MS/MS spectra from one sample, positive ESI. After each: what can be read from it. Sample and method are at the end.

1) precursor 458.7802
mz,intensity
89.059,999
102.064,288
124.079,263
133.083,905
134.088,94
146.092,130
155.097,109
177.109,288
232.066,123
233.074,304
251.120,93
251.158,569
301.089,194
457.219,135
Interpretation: Low-mass fragments fit 89.059 C4H9O2+. Possible markers: 89.059 (polyethylene glycol unit). RT = 3.8 min

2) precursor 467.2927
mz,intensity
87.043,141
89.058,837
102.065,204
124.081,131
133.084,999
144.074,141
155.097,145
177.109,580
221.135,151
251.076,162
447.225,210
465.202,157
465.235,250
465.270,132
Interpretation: Low-mass fragments fit 89.058 C4H9O2+, 87.043 C4H7O2+. Possible markers: 89.058 (polyethylene glycol unit). RT = 3.8 min

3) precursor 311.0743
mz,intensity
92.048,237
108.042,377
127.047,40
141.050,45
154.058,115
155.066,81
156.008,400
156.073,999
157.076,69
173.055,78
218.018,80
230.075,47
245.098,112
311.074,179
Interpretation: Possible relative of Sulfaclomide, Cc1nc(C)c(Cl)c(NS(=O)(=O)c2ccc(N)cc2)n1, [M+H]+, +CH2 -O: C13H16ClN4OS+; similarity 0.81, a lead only. RT = 3.9 min

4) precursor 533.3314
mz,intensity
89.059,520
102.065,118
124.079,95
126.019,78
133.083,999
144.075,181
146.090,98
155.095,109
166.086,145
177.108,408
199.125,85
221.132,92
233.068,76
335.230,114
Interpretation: Tentative composition C26H49N2O7S+. Another ion of the same compound would help confirm this. RT = 3.9 min

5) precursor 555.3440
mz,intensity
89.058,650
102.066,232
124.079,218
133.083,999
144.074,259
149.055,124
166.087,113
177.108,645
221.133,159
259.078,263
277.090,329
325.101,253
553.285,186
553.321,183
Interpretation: Tentative composition C32H47N2O6+. Another ion of the same compound would help confirm this. RT = 4.0 min

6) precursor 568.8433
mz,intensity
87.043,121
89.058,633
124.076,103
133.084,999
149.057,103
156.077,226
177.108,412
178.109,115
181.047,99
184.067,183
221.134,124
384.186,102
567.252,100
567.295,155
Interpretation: Low-mass fragments fit 89.058 C4H9O2+, 87.043 C4H7O2+. Possible markers: 89.058 (polyethylene glycol unit). RT = 4.0 min

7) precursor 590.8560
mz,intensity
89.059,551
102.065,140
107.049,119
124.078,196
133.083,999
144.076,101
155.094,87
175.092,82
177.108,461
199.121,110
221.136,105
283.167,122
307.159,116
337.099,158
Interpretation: Low-mass fragments fit 124.078 C7H10NO+, 89.059 C4H9O2+. Possible markers: 89.059 (polyethylene glycol unit). RT = 4.1 min

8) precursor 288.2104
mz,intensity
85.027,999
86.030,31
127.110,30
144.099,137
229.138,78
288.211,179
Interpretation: Formula candidates: C15H31NO2P+, score 0.16. RT = 4.2 min

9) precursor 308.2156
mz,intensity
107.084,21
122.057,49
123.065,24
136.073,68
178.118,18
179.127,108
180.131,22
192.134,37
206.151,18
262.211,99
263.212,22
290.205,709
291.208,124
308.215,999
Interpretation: Precursor loses H2O to 290.205, CH2O2 to 262.211. RT = 4.2 min

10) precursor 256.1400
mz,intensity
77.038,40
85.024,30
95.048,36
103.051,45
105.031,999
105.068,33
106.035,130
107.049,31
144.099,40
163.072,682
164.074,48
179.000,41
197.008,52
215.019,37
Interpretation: No confident match or formula. RT = 4.4 min

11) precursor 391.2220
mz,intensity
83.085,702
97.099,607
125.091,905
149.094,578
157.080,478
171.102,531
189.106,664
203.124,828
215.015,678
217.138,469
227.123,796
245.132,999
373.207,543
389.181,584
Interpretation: Tentative composition C19H32N2NaO5+. Another ion of the same compound would help confirm this. Confidence 0.62. RT = 4.4 min.
Peak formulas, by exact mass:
- 373.207 C19H30N2NaO4+ loss of H2O
- 227.123 C10H20NaO4+
- 171.102 C9H15O3+
- 83.085 C6H11+

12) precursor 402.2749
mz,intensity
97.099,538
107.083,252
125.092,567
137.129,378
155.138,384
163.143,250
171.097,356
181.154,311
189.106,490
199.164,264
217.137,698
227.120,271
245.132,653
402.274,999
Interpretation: Low-mass fragments fit 163.143 C7H19N2O2+. RT = 4.6 min

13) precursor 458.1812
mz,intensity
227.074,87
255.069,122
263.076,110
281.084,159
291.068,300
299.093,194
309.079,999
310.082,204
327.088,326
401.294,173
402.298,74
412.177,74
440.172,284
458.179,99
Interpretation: Tentative composition C24H28NO8+. Confidence 0.70. RT = 4.7 min.
Peak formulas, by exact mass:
- 458.179 C24H28NO8+ (precursor)
- 440.172 C24H26NO7+ loss of H2O
- 412.177 C23H26NO6+ loss of CH2O2
- 327.088 C18H15O6+
- 299.093 C17H15O5+
- 281.084 C17H13O4+
- 263.076 C10H15O8+
Ranked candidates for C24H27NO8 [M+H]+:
- medermycin, CC1OC2CC(=O)OC2C2=C1C(=O)c1c(ccc(C3CC(N(C)C)C(O)C(C)O3)c1O)C2=O (0.20)
- not listed (0.80)

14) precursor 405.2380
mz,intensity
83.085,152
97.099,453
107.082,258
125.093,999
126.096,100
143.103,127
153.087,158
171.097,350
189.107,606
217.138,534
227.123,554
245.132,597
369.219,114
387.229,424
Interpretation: Precursor loses H2O to 387.229, 2 H2O to 369.219. Low-mass fragments fit 83.085 C6H11+. RT = 4.7 min

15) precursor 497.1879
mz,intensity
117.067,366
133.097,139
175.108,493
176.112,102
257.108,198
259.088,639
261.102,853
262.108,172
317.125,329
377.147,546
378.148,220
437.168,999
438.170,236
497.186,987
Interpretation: Precursor loses C2H4O2 to 437.168, C6H12O6 to 317.125. RT = 4.8 min

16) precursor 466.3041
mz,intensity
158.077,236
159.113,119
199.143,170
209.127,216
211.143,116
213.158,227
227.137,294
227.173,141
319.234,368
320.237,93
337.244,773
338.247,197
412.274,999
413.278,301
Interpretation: Precursor loses 3 H2O to 412.274. RT = 4.8 min

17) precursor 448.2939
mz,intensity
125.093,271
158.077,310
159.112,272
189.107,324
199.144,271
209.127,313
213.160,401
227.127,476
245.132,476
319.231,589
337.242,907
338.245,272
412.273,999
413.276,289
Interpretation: Ion formula C22H42NO8+; adduct and structure open. A better scan would help confirm this. Some main peaks are unassigned, so the spectrum may be mixed. RT = 4.8 min

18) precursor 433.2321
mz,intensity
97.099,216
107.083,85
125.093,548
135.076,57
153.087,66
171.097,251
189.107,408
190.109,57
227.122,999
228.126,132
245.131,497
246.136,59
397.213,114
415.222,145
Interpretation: Precursor loses H2O to 415.222, 2 H2O to 397.213. RT = 4.9 min

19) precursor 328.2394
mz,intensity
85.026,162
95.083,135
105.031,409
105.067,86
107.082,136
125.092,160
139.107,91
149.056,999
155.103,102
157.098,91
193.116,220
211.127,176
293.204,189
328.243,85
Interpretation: Precursor loses H2O + NH3 to 293.204. RT = 5.0 min

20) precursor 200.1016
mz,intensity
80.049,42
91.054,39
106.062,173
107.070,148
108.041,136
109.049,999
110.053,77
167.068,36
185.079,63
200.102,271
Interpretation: C8H14N3O3+; most likely C8H13N3O3 as [M+H]+. No structure assigned. Confidence 0.71. RT = 5.1 min.
Peak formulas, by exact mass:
- 200.102 C8H14N3O3+ (precursor)
- 107.070 C4H11O3+ loss of C4H3N3
- 80.049 C5H6N+

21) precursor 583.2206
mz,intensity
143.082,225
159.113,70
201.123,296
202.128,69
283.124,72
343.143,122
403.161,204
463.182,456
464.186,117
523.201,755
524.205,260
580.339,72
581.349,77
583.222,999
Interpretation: Precursor loses C2H4O2 to 523.201, C6H12O6 to 403.161. Formula candidates: C27H36N4NaO7S+, score 0.17. RT = 5.1 min

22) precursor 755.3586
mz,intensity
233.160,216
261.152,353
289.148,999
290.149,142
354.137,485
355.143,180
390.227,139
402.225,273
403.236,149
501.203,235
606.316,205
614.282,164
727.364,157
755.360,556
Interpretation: Precursor loses CO to 727.364. RT = 5.2 min

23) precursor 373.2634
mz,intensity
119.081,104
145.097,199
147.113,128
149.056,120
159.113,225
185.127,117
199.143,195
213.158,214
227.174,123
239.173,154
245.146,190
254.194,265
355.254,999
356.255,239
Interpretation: Precursor loses H2O to 355.254. Formula candidates: C18H37N4O2S+, score 0.15. RT = 5.2 min

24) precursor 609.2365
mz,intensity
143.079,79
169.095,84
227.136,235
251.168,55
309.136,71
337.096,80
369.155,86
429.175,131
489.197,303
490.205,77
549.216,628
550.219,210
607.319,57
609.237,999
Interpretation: Tentative composition C31H38NaO11+. A better scan would help confirm this. Confidence 0.71. RT = 5.3 min.
Peak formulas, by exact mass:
- 609.237 C31H38NaO11+ (precursor)
- 489.197 C29H29O7+
- 337.096 C16H17O8+
- 309.136 C16H21O6+

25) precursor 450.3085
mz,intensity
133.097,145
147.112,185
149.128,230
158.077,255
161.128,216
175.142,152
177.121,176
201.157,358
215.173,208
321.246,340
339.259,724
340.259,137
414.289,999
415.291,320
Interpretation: Precursor loses 2 H2O to 414.289. RT = 5.3 min

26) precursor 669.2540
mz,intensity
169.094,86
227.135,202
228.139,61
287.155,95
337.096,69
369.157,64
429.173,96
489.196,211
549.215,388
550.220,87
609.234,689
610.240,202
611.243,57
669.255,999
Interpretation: Precursor loses C2H4O2 to 609.234, C6H12O6 to 489.196. RT = 5.4 min

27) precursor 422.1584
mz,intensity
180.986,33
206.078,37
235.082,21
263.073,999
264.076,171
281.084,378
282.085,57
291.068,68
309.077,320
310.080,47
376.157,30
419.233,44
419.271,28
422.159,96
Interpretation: Formula candidates: C19H24N3O8+, score 0.30; C16H28N3O8S+, score 0.25. RT = 5.4 min

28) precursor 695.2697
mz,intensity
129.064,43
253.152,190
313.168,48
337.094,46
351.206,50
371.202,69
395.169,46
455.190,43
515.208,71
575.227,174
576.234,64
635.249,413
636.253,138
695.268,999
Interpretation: Precursor loses C2H4O2 to 635.249, C6H12O6 to 515.208. RT = 5.5 min

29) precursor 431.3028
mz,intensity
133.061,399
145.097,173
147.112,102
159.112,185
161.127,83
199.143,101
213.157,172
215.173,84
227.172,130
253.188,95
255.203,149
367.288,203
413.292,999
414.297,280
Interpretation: Precursor loses H2O to 413.292, CH2O2 + H2O to 367.288. RT = 5.5 min

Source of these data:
Organism: Homo sapiens
Mass spectrometer: maXis
Preparation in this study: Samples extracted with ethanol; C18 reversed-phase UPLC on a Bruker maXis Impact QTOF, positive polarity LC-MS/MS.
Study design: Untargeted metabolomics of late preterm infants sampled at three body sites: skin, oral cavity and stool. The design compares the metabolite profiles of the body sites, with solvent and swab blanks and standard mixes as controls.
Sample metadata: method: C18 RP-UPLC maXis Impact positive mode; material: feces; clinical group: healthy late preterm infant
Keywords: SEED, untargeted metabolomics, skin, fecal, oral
